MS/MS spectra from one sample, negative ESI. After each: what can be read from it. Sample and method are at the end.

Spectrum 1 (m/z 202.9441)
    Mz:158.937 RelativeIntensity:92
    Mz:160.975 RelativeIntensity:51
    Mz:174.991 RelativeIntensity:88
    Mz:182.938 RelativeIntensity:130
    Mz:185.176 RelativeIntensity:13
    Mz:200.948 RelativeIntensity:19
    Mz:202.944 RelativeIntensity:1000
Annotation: Reads as inorganic or metal-containing ion. RT 0.3 min. Collision energy 30.

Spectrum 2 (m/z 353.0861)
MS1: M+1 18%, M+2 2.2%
    Mz:85.028 RelativeIntensity:11
    Mz:93.033 RelativeIntensity:17
    Mz:135.043 RelativeIntensity:149 annotation:C8H7O2-
    Mz:155.033 RelativeIntensity:16
    Mz:161.023 RelativeIntensity:26
    Mz:173.044 RelativeIntensity:175 annotation:C7H9O5- (loss of C9H8O4)
    Mz:179.033 RelativeIntensity:302 annotation:C9H7O4- caffeate
    Mz:191.054 RelativeIntensity:1000 annotation:C7H11O6- quinate
    Mz:191.097 RelativeIntensity:12
    Mz:353.086 RelativeIntensity:60 annotation:precursor
Annotation: Likely Chlorogenic Acid, O=C(C=Cc1ccc(O)c(O)c1)OC1CC(O)(C(=O)O)CC(O)C1O (C16H18O9, [M-H]-). Class: Organooxygen compounds. RT 0.4 min. Collision energy 30.
Possible structures for C16H18O9 [M-H]- (probability): Chlorogenic Acid, O=C(C=Cc1ccc(O)c(O)c1)OC1CC(O)(C(=O)O)CC(O)C1O 0.88; something else 0.12

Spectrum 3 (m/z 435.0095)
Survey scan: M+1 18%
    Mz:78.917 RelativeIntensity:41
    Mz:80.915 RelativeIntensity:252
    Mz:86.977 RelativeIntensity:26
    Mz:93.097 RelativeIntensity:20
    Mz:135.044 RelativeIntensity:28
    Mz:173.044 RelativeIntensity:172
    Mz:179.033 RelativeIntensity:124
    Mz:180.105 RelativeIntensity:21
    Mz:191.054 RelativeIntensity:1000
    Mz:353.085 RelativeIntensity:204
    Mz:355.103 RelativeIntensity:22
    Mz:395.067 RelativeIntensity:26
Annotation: Formula candidates: C19H16BrO7- 0.16. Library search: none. RT 0.4 min. Collision energy 30.

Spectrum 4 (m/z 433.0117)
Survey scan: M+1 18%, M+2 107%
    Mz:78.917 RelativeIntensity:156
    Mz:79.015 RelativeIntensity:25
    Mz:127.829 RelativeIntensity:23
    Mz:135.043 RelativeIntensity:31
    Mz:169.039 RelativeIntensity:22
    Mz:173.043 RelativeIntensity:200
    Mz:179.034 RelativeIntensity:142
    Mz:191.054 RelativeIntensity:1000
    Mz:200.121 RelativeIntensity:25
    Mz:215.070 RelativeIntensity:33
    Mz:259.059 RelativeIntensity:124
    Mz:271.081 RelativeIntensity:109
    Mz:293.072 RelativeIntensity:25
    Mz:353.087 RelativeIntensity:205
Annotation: Formula candidates: C17H15Cl2O9- 0.26. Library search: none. RT 0.4 min. Collision energy 30.

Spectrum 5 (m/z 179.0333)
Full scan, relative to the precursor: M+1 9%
    Mz:71.012 RelativeIntensity:188
    Mz:83.012 RelativeIntensity:5
    Mz:85.028 RelativeIntensity:20
    Mz:89.023 RelativeIntensity:92
    Mz:101.023 RelativeIntensity:22
    Mz:113.023 RelativeIntensity:23 annotation:C5H5O3- (loss of C4H2O)
    Mz:122.034 RelativeIntensity:13
    Mz:123.043 RelativeIntensity:12
    Mz:135.043 RelativeIntensity:142 annotation:C8H7O2- (loss of CO2)
    Mz:137.023 RelativeIntensity:384 annotation:C7H5O3- (loss of C2H2O)
    Mz:151.038 RelativeIntensity:195 annotation:C8H7O3- (loss of CO)
    Mz:161.044 RelativeIntensity:11
    Mz:164.032 RelativeIntensity:26
    Mz:179.033 RelativeIntensity:1000 annotation:precursor
Annotation: Likely formula C9H8O4 ([M-H]-, ion C9H7O4-). RT 0.4 min. Collision energy 30.

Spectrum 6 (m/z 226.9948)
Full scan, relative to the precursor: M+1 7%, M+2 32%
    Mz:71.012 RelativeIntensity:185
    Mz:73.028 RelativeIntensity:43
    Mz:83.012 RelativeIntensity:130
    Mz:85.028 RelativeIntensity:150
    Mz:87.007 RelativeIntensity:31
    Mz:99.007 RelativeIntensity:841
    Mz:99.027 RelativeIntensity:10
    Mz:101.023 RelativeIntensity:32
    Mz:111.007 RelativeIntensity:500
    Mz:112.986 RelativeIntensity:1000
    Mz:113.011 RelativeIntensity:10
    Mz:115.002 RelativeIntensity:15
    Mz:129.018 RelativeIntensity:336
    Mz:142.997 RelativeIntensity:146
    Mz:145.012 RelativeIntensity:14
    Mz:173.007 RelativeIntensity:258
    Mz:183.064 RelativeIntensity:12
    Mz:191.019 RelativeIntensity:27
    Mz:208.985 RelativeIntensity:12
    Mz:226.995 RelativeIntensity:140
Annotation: No confident formula. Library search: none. RT 0.4 min. Collision energy 30.

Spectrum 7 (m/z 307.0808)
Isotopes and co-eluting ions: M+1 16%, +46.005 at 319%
    Mz:80.988 RelativeIntensity:13
    Mz:85.028 RelativeIntensity:12
    Mz:133.028 RelativeIntensity:14
    Mz:135.043 RelativeIntensity:343 annotation:C8H7O2- (loss of C7H8O5)
    Mz:161.023 RelativeIntensity:386 annotation:C9H5O3- (loss of C6H10O4)
    Mz:179.033 RelativeIntensity:1000 annotation:C9H7O4- (loss of C6H8O3)
    Mz:203.231 RelativeIntensity:16
    Mz:289.070 RelativeIntensity:49 annotation:C15H13O6- (loss of H2O)
    Mz:307.081 RelativeIntensity:308 annotation:precursor
Annotation: Likely formula C15H16O7 ([M-H]-, ion C15H15O7-). RT 0.4 min. Collision energy 30.

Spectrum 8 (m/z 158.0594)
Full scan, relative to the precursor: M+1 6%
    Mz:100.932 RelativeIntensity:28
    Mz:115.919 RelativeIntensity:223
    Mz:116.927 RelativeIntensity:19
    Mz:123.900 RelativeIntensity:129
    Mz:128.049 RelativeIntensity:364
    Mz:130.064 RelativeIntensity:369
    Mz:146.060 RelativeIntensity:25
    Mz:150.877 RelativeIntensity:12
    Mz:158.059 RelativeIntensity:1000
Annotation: No confident formula. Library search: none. RT 0.5 min. Collision energy 30.

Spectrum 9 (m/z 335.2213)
    Mz:93.033 RelativeIntensity:61
    Mz:133.028 RelativeIntensity:23
    Mz:134.857 RelativeIntensity:10
    Mz:135.043 RelativeIntensity:210 annotation:C8H7O2-
    Mz:137.023 RelativeIntensity:21
    Mz:155.034 RelativeIntensity:11
    Mz:161.023 RelativeIntensity:1000 annotation:C9H5O3- (loss of C11H26O)
    Mz:173.044 RelativeIntensity:184
    Mz:179.033 RelativeIntensity:149 annotation:C9H7O4- (loss of C11H24)
    Mz:252.898 RelativeIntensity:14
    Mz:291.232 RelativeIntensity:117 annotation:C19H31O2- (loss of CO2)
    Mz:335.221 RelativeIntensity:929 annotation:precursor
Annotation: Tentative composition C20H31O4-. The spectrum may be mixed. RT 0.6 min. Collision energy 30.

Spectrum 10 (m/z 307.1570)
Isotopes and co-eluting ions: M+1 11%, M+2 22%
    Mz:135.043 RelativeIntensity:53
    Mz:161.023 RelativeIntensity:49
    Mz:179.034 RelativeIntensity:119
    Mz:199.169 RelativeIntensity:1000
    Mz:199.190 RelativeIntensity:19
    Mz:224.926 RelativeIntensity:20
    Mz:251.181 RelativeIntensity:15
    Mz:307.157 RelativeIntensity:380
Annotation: Formula candidates: C17H23O5- 0.45. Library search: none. RT 0.6 min. Collision energy 30.

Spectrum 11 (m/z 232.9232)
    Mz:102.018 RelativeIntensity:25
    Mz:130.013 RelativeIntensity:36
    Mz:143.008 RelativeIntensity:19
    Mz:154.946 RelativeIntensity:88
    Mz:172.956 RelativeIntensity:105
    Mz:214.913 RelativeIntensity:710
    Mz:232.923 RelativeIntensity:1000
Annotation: Reads as inorganic or metal-containing ion. RT 0.6 min. Collision energy 30.

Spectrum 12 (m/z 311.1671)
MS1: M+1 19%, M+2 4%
    Mz:183.010 RelativeIntensity:17 annotation:C8H7O3S- (loss of C9H20)
    Mz:184.018 RelativeIntensity:27 annotation:C8H8O3S-•
    Mz:311.167 RelativeIntensity:1000 annotation:precursor
Annotation: Likely formula C17H28O3S ([M-H]-, ion C17H27O3S-). Class: Benzene and substituted derivatives. RT 0.7 min. Collision energy 30.
Possible structures for C17H28O3S [M-H]- (probability): 4-undecan-2-ylbenzenesulfonic acid, CCCCCCCCCC(C)c1ccc(S(=O)(=O)O)cc1 0.19; something else 0.81

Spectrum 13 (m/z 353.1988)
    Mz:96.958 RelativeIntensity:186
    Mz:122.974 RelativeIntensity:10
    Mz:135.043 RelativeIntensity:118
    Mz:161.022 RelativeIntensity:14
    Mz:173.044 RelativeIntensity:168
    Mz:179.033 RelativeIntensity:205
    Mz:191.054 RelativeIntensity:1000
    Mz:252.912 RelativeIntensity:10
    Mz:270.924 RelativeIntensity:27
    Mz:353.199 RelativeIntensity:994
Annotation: Formula candidates: C19H29O6- 0.89. Under C19H29O6-: fragments: 191.054 C7H11O6-, 179.033 C9H7O4-, 173.044 C7H9O5-, 135.043 C8H7O2-. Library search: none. The spectrum may be mixed. RT 0.8 min. Collision energy 30.

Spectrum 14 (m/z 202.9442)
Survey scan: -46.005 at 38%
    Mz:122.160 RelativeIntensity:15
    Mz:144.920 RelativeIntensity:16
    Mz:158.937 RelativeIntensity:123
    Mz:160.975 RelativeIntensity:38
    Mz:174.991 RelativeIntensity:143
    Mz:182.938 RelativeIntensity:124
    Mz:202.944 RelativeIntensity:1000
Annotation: Reads as inorganic or metal-containing ion. RT 0.8 min. Collision energy 30.

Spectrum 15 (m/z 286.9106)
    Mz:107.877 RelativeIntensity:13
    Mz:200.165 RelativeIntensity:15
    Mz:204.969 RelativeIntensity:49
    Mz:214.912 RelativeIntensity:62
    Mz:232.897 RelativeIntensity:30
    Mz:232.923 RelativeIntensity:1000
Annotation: Reads as metal adduct ion. RT 0.8 min. Collision energy 30.

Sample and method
Sample origin: Homo sapiens
Mass spectrometer: Thermo Q Exactive Plus Orbitrap
Time: time point 1
Method: CSH, negative mode
Material: jejunum lumen supernatant
Sample metadata: factor: Time point 1
Project: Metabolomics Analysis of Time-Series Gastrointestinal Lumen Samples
